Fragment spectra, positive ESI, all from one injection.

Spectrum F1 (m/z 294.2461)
strong (>30%): 151.113 [C10H15O+ loss of C8H17NO] 170.119 [C9H16NO2+ loss of C9H16] 277.219 [C18H29O2+ loss of NH3]
medium (5-30%): 93.071 [C7H9+] 107.087 [C8H11+ loss of C10H21NO2] 109.102 [C8H13+ loss of C10H19NO2] 121.102 [C9H13+ loss of C9H19NO2] 125.097 [C8H13O+ loss of C10H19NO] 133.103 [C10H13+ loss of C8H19NO2] 135.082 [C9H11O+ loss of C9H21NO] 135.118 [C10H15+ loss of C8H17NO2] 142.124 [C8H16NO+ loss of C10H16O] 147.118 [C11H15+ loss of C7H17NO2] 149.134 [C11H17+ loss of C7H15NO2] 152.108 [C9H14NO+ loss of C9H18O] 153.093 [C9H13O2+ loss of C9H19N] 161.134 [C12H17+ loss of C6H15NO2] 231.213 [C17H27+ loss of CH5NO2] 241.198 [C18H25+ loss of 2 H2O + NH3] 249.224 [C17H29O+ loss of CH3NO] 259.208 [C18H27O+ loss of H2O + NH3] 294.246 [C18H32NO2+ (precursor)]
weak (<5%): 95.050 [C6H7O+ loss of C12H25NO] 95.087 [C7H11+ loss of C11H21NO2] 97.102 105.071 119.087 123.118 163.150 165.129 171.119 175.150 179.145 [C12H19O+ loss of C6H13NO] 189.129 207.140 221.156
What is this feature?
Best ion formula, uncertain: C18H32NO2+. Confidence 0.80. Observed at 676 s.

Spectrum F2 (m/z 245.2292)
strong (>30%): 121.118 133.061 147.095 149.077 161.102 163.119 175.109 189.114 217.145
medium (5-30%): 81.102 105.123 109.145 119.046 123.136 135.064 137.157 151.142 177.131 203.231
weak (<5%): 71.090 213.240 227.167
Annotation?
Best ion formula, uncertain: C18H29+. This scan alone may not settle the call. Some main peaks are unassigned, so the spectrum may be mixed. Observed at 681 s.

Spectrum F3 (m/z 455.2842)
strong (>30%): 409.278 [C27H37O3+ loss of CH2O2] 455.283 [C28H39O5+ (precursor)]
medium (5-30%): 139.077 [C8H11O2+] 193.124 [C12H17O2+] 235.135 [C14H19O3+] 340.243 368.238 391.267 [C27H35O2+ loss of CH2O2 + H2O] 437.272 [C28H37O4+ loss of H2O]
weak (<5%): 111.082 [C7H11O+] 121.102 147.082 [C10H11O+] 147.118 [C11H15+] 153.093 165.129 [C11H17O+] 173.135 175.151 181.124 187.150 [C14H19+] 189.129 [C13H17O+] 199.150 201.129 207.140 [C13H19O2+] 247.136 [C15H19O3+] 273.187 295.245 301.182 [C19H25O3+ loss of C9H14O2] 303.214 315.201 321.223 324.250 363.271 [C26H35O+ loss of C2H4O4] 367.232 [C24H31O3+ loss of C4H8O2] 381.282 [C26H37O2+ loss of C2H2O3] 427.289 [C27H39O4+ loss of CO]
What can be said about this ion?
Best ion formula, uncertain: C28H39O5+. Confidence 0.87. Observed at 682 s.

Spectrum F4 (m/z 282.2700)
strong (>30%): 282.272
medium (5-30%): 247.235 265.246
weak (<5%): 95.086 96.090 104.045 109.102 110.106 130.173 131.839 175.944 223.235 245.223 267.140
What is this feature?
Precursor loses NH3 to 265.246, H2O + NH3 to 247.235. Observed at 688 s.

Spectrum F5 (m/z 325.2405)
strong (>30%): 237.151 [C14H21O3+ loss of C5H12O]
medium (5-30%): 219.140 237.114 255.161 [C14H23O4+ loss of C5H10] 263.240 [C18H31O+ loss of CH2O3] 280.266
weak (<5%): 142.160 171.067 191.145 201.048 209.157 245.229
Annotation?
C19H33O4+; most likely C19H32O4 as [M+H]+. No structure assigned. Confidence 0.76. Observed at 691 s.

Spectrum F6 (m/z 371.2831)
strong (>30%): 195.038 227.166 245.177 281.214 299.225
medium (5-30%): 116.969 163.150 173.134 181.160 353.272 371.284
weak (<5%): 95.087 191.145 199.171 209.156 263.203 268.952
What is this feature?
Tentative formulas, best first: C21H39O5+ 0.73. Top candidate: [M+H]+ of C21H38O5. Under C21H39O5+: assigned ions: 353.272 C21H37O4+, 299.225 C17H31O4+, 281.214 C17H29O3+, 245.177 C13H25O4+, 227.166 C13H23O3+, 209.156 C13H21O2+, 181.160 C12H21O+, 173.134 C13H17+, 163.150 C12H19+. Observed at 696 s.

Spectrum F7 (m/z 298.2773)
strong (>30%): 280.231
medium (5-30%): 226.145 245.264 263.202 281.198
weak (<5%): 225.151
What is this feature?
Composition C18H36NO2+; not identified further. This scan alone may not settle the call. Some main peaks are unassigned, so the spectrum may be mixed. Observed at 707 s.

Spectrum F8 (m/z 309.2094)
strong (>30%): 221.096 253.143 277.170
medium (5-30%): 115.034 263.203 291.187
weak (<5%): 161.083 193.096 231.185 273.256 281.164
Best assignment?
Composition C18H29O4+; not identified further. This scan alone may not settle the call. Some main peaks are unassigned, so the spectrum may be mixed. Observed at 710 s.

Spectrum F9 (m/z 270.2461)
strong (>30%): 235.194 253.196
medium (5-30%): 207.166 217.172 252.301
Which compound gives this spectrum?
Composition C16H32NO2+; not identified further. This scan alone may not settle the call. Some main peaks are unassigned, so the spectrum may be mixed. Observed at 725 s.

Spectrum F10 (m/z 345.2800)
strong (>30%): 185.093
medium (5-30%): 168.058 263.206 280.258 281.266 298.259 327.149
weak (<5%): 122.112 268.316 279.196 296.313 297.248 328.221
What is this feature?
Tentative formulas, best first: C18H37N2O4+ 0.08. Observed at 730 s.

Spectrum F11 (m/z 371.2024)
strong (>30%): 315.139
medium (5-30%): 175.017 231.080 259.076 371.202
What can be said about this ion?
Precursor loses C4H8 to 315.139. Tentative formulas, best first: C18H31N2O4S+ 0.23. Observed at 759 s.

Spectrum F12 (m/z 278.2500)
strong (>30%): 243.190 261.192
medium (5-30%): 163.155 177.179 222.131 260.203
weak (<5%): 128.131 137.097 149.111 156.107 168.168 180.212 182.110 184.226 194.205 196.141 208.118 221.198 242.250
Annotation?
Composition C18H32NO+; not identified further. This scan alone may not settle the call. Some main peaks are unassigned, so the spectrum may be mixed. Observed at 770 s.

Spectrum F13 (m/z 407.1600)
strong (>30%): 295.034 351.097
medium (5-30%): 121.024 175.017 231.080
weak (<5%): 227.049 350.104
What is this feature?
Precursor loses C4H8 to 351.097. Tentative formulas, best first: C18H23N4O7+ 0.15. Observed at 774 s.

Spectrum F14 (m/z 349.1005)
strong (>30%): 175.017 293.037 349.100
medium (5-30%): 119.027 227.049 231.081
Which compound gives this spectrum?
Precursor loses C4H8 to 293.037. Tentative formulas, best first: C15H17N4O4S+ 0.17. Observed at 778 s.

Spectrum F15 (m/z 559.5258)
strong (>30%): 524.499 542.502 [C36H64NO2+ loss of NH3]
medium (5-30%): 280.219 402.378 [C27H48NO+ loss of C9H19NO] 416.359 [C27H46NO2+ loss of C9H21N] 430.430 525.521
weak (<5%): 507.528
Which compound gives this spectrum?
Best ion formula, uncertain: C36H67N2O2+. This scan alone may not settle the call. Confidence 0.80. Observed at 786 s.

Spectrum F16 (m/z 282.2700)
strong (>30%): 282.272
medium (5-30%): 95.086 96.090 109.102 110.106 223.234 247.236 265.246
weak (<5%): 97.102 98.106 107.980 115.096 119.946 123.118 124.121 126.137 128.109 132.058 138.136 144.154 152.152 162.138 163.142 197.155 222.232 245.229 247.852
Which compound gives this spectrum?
Precursor loses NH3 to 265.246, H2O + NH3 to 247.236. Observed at 789 s.

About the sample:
Organism: Mus musculus
Mass spectrometer: LTQ Orbitrap Velos
Preparation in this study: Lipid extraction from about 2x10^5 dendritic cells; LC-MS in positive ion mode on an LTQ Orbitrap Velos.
Treatment: untreated
Method: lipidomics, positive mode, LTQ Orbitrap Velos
Time: 0 h
Material: dendritic cells
Dataset: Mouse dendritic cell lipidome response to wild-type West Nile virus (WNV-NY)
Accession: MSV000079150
